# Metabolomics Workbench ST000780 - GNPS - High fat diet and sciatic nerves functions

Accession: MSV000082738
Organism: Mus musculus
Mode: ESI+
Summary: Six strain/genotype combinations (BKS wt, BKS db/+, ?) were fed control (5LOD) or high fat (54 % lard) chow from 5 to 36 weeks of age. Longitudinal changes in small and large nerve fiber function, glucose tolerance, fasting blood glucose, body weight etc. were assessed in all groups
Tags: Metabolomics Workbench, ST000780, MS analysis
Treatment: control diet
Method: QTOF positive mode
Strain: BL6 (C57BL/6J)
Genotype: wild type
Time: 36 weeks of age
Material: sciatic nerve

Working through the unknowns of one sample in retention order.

{"spectrum_id": "S1", "rt_s": 91, "selected_ion_mz": 327.1893, "peaks": [[59.063, 312], [91.055, 336], [103.040, 377], [117.075, 410], [119.087, 9999, "C9H11+"], [147.081, 328], [152.062, 758], [153.070, 770, "C12H9+ (loss of C4H18N2O5)"], [204.939, 310], [207.103, 818, "C12H15O3+ (loss of C4H12N2O2)"], [215.027, 873], [235.148, 456], [267.164, 7094], [267.193, 398], [285.175, 2049], [327.186, 2817]]}
ID: Ion formula probably C16H27N2O5+. The call may need more than this one scan. Confidence 0.70.

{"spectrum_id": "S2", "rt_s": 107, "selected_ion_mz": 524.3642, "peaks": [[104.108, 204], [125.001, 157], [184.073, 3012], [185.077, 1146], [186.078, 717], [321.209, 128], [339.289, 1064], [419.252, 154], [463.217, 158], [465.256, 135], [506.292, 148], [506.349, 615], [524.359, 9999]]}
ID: Ion formula probably C26H53NO7P+. The selected precursor is its M+2 isotope peak. Confidence 0.64.

{"spectrum_id": "S3", "rt_s": 120, "selected_ion_mz": 594.3511, "peaks": [[85.032, 324], [104.110, 1056], [184.074, 573], [195.041, 295], [282.281, 1698, "C18H36NO+"], [300.289, 1036, "C18H38NO2+"], [341.268, 390], [400.343, 9130, "C23H46NO4+ (loss of C7H8NaO3P)"], [473.187, 612], [533.239, 325], [534.239, 488], [534.330, 488, "C28H50NNaO5P+ (loss of C2H4O2)"], [535.278, 4140, "C27H45NaO7P+ (loss of C3H9N)"], [577.377, 338], [594.357, 9999, "C30H54NNaO7P+ precursor"]]}
ID: A weak lead: LPC 22:4, C30H54NO7P, [M+Na]+. This ion alone may not settle the call. Confidence 0.54.

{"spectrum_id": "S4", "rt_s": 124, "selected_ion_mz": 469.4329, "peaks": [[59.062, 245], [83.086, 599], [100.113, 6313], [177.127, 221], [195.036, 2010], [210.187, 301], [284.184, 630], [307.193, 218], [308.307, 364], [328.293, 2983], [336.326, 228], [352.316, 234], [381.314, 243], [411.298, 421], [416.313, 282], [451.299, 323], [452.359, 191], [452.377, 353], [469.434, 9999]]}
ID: Fragments with one fitting formula: 100.113 C6H14N+, 83.086 C6H11+.

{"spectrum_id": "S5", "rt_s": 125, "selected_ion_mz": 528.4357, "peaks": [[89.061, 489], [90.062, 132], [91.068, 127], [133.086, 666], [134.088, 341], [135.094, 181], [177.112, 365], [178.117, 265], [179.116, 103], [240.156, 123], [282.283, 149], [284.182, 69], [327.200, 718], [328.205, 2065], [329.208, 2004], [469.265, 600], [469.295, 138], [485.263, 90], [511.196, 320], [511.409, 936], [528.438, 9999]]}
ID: Ion formula probably C27H60NO8+. The selected precursor is its M+2 isotope peak.

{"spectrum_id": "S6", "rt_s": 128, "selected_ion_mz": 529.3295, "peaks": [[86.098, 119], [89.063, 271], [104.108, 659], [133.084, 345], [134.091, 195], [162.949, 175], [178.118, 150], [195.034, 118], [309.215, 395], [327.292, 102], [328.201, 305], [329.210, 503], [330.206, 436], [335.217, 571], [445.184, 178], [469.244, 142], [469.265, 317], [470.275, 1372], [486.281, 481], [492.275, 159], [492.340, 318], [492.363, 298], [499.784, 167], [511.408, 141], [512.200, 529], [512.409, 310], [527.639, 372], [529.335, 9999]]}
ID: Fragments with one fitting formula: 104.108 C5H14NO+, 86.098 C5H12N+. Often a marker: 104.108 (choline); isomers are possible.

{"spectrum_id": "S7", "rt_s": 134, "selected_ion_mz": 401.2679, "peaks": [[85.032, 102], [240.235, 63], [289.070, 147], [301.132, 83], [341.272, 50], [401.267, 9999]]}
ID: Ion formula probably C25H37O4+.

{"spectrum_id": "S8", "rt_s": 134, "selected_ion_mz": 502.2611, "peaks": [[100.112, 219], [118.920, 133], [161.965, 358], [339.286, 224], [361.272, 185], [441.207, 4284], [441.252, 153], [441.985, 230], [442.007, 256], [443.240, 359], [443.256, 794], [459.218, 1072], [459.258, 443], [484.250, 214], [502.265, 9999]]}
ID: Precursor loses HNCO to 459.258. Fragments with one fitting formula: 100.112 C6H14N+.

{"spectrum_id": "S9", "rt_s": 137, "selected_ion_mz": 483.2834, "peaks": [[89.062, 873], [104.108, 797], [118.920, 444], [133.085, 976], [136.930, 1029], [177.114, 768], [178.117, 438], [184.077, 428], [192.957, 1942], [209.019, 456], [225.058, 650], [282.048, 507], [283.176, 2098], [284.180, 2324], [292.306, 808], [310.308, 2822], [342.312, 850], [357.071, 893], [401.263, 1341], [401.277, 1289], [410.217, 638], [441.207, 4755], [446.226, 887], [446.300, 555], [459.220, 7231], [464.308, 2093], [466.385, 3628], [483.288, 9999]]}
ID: Fragments with one fitting formula: 104.108 C5H14NO+.

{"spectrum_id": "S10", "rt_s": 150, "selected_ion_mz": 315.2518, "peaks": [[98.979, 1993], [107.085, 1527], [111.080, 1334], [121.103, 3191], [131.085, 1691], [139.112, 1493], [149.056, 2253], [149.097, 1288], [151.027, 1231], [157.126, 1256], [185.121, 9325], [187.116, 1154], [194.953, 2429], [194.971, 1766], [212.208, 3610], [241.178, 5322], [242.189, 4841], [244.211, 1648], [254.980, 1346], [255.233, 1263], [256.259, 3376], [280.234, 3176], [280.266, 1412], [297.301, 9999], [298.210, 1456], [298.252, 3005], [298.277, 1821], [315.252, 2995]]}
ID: Composition C18H35O4+; not identified further.

{"spectrum_id": "S11", "rt_s": 152, "selected_ion_mz": 422.3478, "peaks": [[239.235, 820], [313.273, 5097, "C19H37O3+ (loss of C3H11NO3)"], [321.210, 9804], [339.223, 762], [381.231, 1439], [387.311, 9999, "C22H43O5+ (loss of H2O + NH3)"], [405.321, 1826, "C22H45O6+ (loss of NH3)"], [422.344, 975, "C22H48NO6+ precursor"]]}
ID: Tentatively [3-(2,3-dihydroxypropoxy)-2-hydroxypropyl] hexadecanoate, CCCCCCCCCCCCCCCC(=O)OCC(O)COCC(O)CO or a related isomer (C22H44O6, [M+NH4]+). Confidence 0.62.
Candidates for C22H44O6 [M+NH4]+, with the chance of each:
  [3-(2,3-dihydroxypropoxy)-2-hydroxypropyl] hexadecanoate, CCCCCCCCCCCCCCCC(=O)OCC(O)COCC(O)CO: 0.62
  CC(C)CCCCCCCCCCCCC(=O)OCC(O)COCC(O)CO: 0.06
  [2-(2,3-dihydroxypropoxy)-3-hydroxypropyl] hexadecanoate, CCCCCCCCCCCCCCCC(=O)OCC(CO)OCC(O)CO: 0.03
  none of these: 0.29

{"spectrum_id": "S12", "rt_s": 156, "selected_ion_mz": 565.3637, "peaks": [[149.075, 718, "C5H13N2OS+"], [195.034, 928], [261.130, 379], [329.003, 326], [371.057, 3476], [371.224, 3159], [435.302, 9999], [547.358, 6127, "C31H51N2O4S+ (loss of H2O)"], [565.368, 4123, "C31H53N2O5S+ precursor"]]}
ID: Likely formula C31H52N2O5S ([M+H]+, ion C31H53N2O5S+). A better scan would help confirm this. Confidence 0.87.

{"spectrum_id": "S13", "rt_s": 175, "selected_ion_mz": 320.3134, "peaks": [[57.072, 397], [71.087, 519], [89.061, 3361], [107.071, 9999, "C4H11O3+"], [113.059, 309], [140.035, 319], [158.997, 372], [285.169, 304], [303.288, 7489, "C18H39O3+ (loss of NH3)"], [320.316, 2514, "C18H42NO3+ precursor"]]}
ID: Tentatively 2-(2-tetradecoxyethoxy)ethanol, CCCCCCCCCCCCCCOCCOCCO or a related isomer (C18H38O3, [M+NH4]+). Confidence 0.61.
Candidates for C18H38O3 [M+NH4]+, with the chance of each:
  2-(2-tetradecoxyethoxy)ethanol, CCCCCCCCCCCCCCOCCOCCO: 0.61
  none of these: 0.39

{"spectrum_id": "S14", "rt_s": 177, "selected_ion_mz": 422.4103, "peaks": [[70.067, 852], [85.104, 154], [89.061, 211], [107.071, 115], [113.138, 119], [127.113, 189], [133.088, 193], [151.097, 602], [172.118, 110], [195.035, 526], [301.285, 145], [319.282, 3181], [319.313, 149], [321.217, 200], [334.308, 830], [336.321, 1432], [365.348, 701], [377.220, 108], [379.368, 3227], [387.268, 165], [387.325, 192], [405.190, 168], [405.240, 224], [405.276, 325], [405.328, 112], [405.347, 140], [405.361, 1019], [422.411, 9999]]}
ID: Fragments with one fitting formula: 127.113 C8H15O+, 89.061 C4H9O2+.

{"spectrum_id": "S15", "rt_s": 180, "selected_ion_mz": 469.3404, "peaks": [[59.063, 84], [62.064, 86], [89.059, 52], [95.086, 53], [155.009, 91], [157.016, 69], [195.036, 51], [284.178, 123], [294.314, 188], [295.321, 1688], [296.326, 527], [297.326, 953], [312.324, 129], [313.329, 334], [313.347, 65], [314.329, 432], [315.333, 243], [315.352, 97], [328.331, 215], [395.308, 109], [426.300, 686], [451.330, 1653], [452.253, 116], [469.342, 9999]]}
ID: Ion formula probably C29H45N2O3+.
